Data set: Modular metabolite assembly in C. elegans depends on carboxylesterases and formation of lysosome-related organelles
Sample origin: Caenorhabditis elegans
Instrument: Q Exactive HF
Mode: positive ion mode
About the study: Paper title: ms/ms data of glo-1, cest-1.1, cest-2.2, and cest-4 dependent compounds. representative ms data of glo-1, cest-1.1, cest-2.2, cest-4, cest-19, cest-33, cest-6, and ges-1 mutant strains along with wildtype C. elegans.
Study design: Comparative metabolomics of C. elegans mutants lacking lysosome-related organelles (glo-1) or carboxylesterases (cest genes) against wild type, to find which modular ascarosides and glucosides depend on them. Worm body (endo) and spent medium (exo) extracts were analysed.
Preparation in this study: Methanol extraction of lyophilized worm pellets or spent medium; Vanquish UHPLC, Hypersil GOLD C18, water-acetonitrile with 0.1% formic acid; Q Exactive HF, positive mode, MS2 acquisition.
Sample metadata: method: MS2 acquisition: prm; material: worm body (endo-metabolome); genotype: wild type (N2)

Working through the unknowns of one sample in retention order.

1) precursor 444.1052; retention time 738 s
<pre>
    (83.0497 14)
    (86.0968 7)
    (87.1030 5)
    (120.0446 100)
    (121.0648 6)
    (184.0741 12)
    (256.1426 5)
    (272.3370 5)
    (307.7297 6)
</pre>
Tentative formulas, best first: C23H19NNaO7+ 0.52; C19H23ClNO9+ 0.22; C21H22N3O4S2+ 0.10. Top candidate: [M+Na]+ of C23H19NO7. Assuming C23H19NNaO7+: peaks explained: 121.0648 C8H9O+, 120.0446 C7H6NO+, 83.0497 C5H7O+.

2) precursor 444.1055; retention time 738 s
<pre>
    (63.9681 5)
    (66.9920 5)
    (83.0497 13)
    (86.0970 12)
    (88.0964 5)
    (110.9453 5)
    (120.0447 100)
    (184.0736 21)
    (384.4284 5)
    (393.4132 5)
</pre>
Low-mass fragments fit 86.0970 C5H12N+, 83.0497 C5H7O+. Tentative formulas, best first: C23H19NNaO7+ 0.30; C18H23NO10P+ 0.28; C19H23ClNO9+ 0.15.

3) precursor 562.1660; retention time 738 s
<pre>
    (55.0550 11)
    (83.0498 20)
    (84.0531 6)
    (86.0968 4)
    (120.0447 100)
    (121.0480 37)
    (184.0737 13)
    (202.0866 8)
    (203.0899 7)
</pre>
Low-mass fragments fit 83.0498 C5H7O+. Tentative formulas, best first: C25H28N3O12+ 0.10.

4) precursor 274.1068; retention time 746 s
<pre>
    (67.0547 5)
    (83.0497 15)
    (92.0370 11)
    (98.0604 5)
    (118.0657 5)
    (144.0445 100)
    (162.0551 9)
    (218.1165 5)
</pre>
Tentative composition C15H16NO4+.
Peak assignments: 162.0551 = C9H8NO2+ | 144.0445 = C9H6NO+ | 118.0657 = C8H8N+ | 98.0604 = C5H8NO+ | 83.0497 = C5H7O+ | 67.0547 = C5H7+

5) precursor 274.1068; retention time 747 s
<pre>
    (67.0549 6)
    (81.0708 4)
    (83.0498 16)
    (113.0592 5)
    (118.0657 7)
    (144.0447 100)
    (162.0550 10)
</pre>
Tentative composition C15H16NO4+.
Peak assignments: 162.0550 = C9H8NO2+ | 144.0447 = C9H6NO+ | 118.0657 = C8H8N+ | 113.0592 = C6H9O2+ | 83.0498 = C5H7O+ | 81.0708 = C6H9+ | 67.0549 = C5H7+

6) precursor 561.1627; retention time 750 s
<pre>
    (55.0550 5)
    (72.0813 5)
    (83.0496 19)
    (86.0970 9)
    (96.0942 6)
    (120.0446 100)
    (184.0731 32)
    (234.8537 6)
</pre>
Low-mass fragments fit 86.0970 C5H12N+, 83.0496 C5H7O+, 72.0813 C4H10N+. Tentative formulas, best first: C31H26N2NaO7+ 0.25.

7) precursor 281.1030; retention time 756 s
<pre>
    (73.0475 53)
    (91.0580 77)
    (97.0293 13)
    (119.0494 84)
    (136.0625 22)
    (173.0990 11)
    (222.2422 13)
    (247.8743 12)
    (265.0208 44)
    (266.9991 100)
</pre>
Reads as siloxane background ion.

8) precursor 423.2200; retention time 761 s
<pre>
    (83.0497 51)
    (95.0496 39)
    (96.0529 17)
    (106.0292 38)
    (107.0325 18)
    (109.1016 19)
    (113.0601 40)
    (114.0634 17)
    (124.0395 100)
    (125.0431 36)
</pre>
Low-mass fragments fit 124.0395 C6H6NO2+, 113.0601 C6H9O2+, 109.1016 C8H13+, 95.0496 C6H7O+, 83.0497 C5H7O+.

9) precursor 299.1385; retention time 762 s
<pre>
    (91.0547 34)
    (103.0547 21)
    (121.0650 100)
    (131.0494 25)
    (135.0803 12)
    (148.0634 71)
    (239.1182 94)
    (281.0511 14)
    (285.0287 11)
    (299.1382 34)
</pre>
Neutral losses: C2H4O2 to 239.1182. Tentative formulas, best first: C17H19N2O3+ 0.70. Top candidate: [M+H]+ of C17H18N2O3. Assuming C17H19N2O3+: fragment formulas: 239.1182 C15H15N2O+, 135.0803 C9H11O+, 131.0494 C9H7O+, 121.0650 C8H9O+, 103.0547 C8H7+, 91.0547 C7H7+.

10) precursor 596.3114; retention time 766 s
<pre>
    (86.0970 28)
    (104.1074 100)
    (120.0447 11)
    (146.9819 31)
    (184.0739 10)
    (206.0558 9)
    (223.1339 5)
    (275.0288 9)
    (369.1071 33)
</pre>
Tentatively the lipid LPC 21:4 (C29H52NO7P, [M+K]+).
Peak assignments: 223.1339 = C13H19O3+ | 120.0447 = C7H6NO+ | 104.1074 = C5H14NO+ | 86.0970 = C5H12N+

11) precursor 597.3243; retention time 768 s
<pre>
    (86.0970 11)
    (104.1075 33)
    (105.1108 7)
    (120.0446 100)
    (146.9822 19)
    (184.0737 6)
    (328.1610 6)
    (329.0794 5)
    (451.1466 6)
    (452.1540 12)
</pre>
Low-mass fragments fit 104.1075 C5H14NO+, 86.0970 C5H12N+.

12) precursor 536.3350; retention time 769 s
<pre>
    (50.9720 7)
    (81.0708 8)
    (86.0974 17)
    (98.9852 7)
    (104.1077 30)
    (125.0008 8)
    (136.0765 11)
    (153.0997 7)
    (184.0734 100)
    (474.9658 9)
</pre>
Tentatively the lipid LPC 18:2;O (C26H50NO8P, [M+H]+).
Peak assignments: 136.0765 = C8H10NO+ | 125.0008 = C2H6O4P+ | 104.1077 = C5H14NO+ | 98.9852 = H4O4P+ | 86.0974 = C5H12N+ | 81.0708 = C6H9+

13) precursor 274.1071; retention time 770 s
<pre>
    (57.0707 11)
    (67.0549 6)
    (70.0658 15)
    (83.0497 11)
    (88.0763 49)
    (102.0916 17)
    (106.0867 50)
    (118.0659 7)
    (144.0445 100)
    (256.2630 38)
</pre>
Tentative composition C15H16NO4+. This spectrum alone may not be enough to confirm it.
Chance of each structure for C15H15NO4 [M+H]+: Cc1cc(O)cc(=O)n1C(Cc1ccccc1)C(=O)O, p=0.13 | Cc1c(O)c(=O)ccn1C(Cc1ccccc1)C(=O)O, p=0.11 | none of these, p=0.76
Peak assignments: 144.0445 = C9H6NO+ | 118.0659 = C8H8N+ | 88.0763 = C4H10NO+ | 83.0497 = C5H7O+ | 70.0658 = C4H8N+ | 67.0549 = C5H7+ | 57.0707 = C4H9+

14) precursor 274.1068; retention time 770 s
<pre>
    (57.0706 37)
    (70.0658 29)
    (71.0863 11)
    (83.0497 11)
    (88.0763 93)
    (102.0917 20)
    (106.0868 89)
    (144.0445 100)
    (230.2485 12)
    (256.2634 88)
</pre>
Tentative composition C15H16NO4+.
Peak assignments: 144.0445 = C9H6NO+ | 88.0763 = C4H10NO+ | 83.0497 = C5H7O+ | 71.0863 = C5H11+ | 70.0658 = C4H8N+ | 57.0706 = C4H9+

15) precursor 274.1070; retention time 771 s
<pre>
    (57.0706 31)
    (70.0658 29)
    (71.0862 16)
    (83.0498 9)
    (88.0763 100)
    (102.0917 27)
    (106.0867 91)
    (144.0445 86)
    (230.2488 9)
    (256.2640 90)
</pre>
Tentative composition C15H16NO4+.
Peak assignments: 144.0445 = C9H6NO+ | 88.0763 = C4H10NO+ | 83.0498 = C5H7O+ | 71.0862 = C5H11+ | 70.0658 = C4H8N+ | 57.0706 = C4H9+

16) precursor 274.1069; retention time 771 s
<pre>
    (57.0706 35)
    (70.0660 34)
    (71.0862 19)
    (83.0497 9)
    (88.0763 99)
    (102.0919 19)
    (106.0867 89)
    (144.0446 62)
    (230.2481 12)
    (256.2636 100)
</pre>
Tentative composition C15H16NO4+.
Peak assignments: 144.0446 = C9H6NO+ | 88.0763 = C4H10NO+ | 83.0497 = C5H7O+ | 71.0862 = C5H11+ | 70.0660 = C4H8N+ | 57.0706 = C4H9+

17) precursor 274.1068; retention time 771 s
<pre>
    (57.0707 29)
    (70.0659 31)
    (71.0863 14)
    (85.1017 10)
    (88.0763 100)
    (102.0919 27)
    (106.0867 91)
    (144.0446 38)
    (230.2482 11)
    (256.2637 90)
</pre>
Tentative composition C15H16NO4+.

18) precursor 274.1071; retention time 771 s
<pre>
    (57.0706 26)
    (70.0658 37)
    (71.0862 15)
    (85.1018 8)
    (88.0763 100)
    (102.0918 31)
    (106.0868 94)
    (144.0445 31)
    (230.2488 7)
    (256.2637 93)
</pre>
Tentative composition C15H16NO4+. This spectrum alone may not be enough to confirm it.

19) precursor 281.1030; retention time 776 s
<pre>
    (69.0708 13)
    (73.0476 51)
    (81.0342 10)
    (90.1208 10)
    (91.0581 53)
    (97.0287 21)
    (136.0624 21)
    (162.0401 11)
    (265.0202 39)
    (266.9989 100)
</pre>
Reads as siloxane background ion.

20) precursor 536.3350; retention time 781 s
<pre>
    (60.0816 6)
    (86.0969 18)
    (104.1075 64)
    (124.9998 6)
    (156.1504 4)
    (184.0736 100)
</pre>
Tentatively the lipid LPC 18:2;O (C26H50NO8P, [M+H]+).
Peak assignments: 124.9998 = C2H6O4P+ | 104.1075 = C5H14NO+ | 86.0969 = C5H12N+ | 60.0816 = C3H10N+

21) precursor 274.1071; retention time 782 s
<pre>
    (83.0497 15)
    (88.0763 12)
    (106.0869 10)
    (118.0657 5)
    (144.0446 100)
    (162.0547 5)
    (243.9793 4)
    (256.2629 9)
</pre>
Tentative formulas, best first: C15H16NO4+ 0.91. Top candidate: [M+H]+ of C15H15NO4. Assuming C15H16NO4+: assigned ions: 162.0547 C9H8NO2+, 144.0446 C9H6NO+, 118.0657 C8H8N+, 88.0763 C4H10NO+, 83.0497 C5H7O+.

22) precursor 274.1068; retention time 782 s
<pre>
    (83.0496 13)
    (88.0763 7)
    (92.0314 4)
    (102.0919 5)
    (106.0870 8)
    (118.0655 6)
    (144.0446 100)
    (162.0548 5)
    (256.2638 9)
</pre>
Tentative composition C15H16NO4+.
Peak assignments: 162.0548 = C9H8NO2+ | 144.0446 = C9H6NO+ | 118.0655 = C8H8N+ | 88.0763 = C4H10NO+ | 83.0496 = C5H7O+

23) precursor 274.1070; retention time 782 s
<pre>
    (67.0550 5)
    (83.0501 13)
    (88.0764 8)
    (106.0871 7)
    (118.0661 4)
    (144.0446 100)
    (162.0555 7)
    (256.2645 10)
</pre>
Tentative composition C15H16NO4+.
Peak assignments: 162.0555 = C9H8NO2+ | 144.0446 = C9H6NO+ | 118.0661 = C8H8N+ | 88.0764 = C4H10NO+ | 83.0501 = C5H7O+ | 67.0550 = C5H7+

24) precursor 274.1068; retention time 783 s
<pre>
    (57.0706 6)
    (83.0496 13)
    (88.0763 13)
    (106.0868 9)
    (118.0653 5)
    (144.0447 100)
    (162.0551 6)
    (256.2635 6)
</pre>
Tentative composition C15H16NO4+.
Peak assignments: 162.0551 = C9H8NO2+ | 144.0447 = C9H6NO+ | 118.0653 = C8H8N+ | 88.0763 = C4H10NO+ | 83.0496 = C5H7O+ | 57.0706 = C4H9+

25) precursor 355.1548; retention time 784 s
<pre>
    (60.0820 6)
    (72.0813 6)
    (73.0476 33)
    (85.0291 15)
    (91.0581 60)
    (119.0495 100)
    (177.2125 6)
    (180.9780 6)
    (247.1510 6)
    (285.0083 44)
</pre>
Reads as siloxane background ion. This scan alone may not settle the call.

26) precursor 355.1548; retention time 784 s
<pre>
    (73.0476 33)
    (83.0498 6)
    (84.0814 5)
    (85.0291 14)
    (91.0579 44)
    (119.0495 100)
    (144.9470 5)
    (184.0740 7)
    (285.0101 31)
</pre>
Reads as siloxane background ion. This scan alone may not settle the call.

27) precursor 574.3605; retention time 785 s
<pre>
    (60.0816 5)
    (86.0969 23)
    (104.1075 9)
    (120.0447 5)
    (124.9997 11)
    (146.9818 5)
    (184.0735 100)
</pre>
Low-mass fragments fit 104.1075 C5H14NO+, 86.0969 C5H12N+.

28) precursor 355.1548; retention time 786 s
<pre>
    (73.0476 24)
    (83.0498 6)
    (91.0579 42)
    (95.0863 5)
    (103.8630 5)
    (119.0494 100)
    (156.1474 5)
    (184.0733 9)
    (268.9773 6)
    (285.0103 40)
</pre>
Reads as siloxane background ion. This scan alone may not settle the call.

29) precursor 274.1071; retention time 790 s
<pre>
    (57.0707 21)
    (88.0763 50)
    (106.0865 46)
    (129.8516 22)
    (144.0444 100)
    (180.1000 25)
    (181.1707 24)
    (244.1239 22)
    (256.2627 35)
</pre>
Tentative formulas, best first: C15H16NO4+ 0.82. Top candidate: [M+H]+ of C15H15NO4. Assuming C15H16NO4+: main product ions: 144.0444 C9H6NO+, 88.0763 C4H10NO+, 57.0707 C4H9+.

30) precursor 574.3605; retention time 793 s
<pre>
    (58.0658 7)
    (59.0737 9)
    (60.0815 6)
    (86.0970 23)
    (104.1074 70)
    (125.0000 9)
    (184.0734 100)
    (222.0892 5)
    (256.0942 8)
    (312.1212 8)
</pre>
Low-mass fragments fit 104.1074 C5H14NO+, 86.0970 C5H12N+, 60.0815 C3H10N+, 58.0658 C3H8N+.

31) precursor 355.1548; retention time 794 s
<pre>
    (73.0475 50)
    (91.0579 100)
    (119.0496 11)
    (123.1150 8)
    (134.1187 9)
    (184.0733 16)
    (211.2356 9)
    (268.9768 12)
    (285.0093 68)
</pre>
Reads as siloxane background ion.

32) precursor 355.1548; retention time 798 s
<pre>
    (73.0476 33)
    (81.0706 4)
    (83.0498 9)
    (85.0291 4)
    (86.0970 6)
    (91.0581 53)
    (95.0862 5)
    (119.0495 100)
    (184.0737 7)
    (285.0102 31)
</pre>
Reads as siloxane background ion. This scan alone may not settle the call.

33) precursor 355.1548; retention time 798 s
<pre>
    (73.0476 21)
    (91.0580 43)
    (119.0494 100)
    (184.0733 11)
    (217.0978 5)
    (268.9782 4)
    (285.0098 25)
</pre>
Reads as siloxane background ion. This scan alone may not settle the call.

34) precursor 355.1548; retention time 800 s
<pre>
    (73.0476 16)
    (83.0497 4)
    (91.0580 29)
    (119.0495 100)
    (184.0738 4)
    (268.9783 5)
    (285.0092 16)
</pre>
Reads as siloxane background ion. This scan alone may not settle the call.
